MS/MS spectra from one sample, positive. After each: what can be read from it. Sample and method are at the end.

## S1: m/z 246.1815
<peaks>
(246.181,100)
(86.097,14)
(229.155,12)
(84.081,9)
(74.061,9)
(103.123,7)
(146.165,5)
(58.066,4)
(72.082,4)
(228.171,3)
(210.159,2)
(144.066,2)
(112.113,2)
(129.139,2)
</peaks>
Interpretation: Tentatively N8-succinylspermidine, NCCCNCCCCNC(=O)CCC(=O)O (C11H23N3O3, [M+H]+). Retention time: 822 s.
Annotated peaks: m/z 58.066 C3H8N+ (C8H16N2O3 lost) | m/z 72.082 C4H10N+ (C7H14N2O3 lost) | m/z 74.061 C3H8NO+ (C8H16N2O2 lost) | m/z 84.081 C5H10N+ (C6H14N2O3 lost) | m/z 86.097 C5H12N+ (C6H12N2O3 lost) | m/z 103.123 C5H15N2+ (C6H9NO3 lost) | m/z 112.113 C7H14N+ (C4H10N2O3 lost) | m/z 129.139 C7H17N2+ (C4H7NO3 lost) | m/z 144.066 C6H10NO3+ (C5H14N2 lost) | m/z 146.165 C7H20N3+ (C4H4O3 lost) | m/z 228.171 C11H22N3O2+ (H2O lost) | m/z 229.155 C11H21N2O3+ (NH3 lost) | m/z 246.181 precursor
Candidates for C11H23N3O3 [M+H]+, with the chance of each: N8-succinylspermidine, NCCCNCCCCNC(=O)CCC(=O)O: 0.63 | 4-[4-aminobutyl(3-aminopropyl)amino]-4-oxobutanoic acid, NCCCCN(CCCN)C(=O)CCC(=O)O: 0.03 | other: 0.34

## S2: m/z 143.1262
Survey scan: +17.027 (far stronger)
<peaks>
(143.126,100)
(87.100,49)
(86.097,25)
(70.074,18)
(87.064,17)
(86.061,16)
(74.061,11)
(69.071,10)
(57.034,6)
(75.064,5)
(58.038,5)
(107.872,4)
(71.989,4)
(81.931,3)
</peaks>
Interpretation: Ion formula C8H16NO+; adduct and structure open. The selected precursor is its M+1 isotope peak. Retention time: 833 s.

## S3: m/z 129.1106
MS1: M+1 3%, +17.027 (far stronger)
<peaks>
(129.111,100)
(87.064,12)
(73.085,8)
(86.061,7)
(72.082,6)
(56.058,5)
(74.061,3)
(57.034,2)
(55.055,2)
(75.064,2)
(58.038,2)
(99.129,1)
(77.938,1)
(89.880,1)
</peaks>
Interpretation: Precursor loses C3H6 to 87.064. Retention time: 867 s.

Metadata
Sample origin: Homo sapiens
Mass spectrometer: Thermo Q Exactive HF hybrid Orbitrap
Sample: material: feces; clinical group: not peanut allergic (tolerant); time: infancy; chromatography: HILIC; SeQuant ZIC-pHILIC (150 x 2.1 mm,5um); allergic infant: Tolerant infant
Study: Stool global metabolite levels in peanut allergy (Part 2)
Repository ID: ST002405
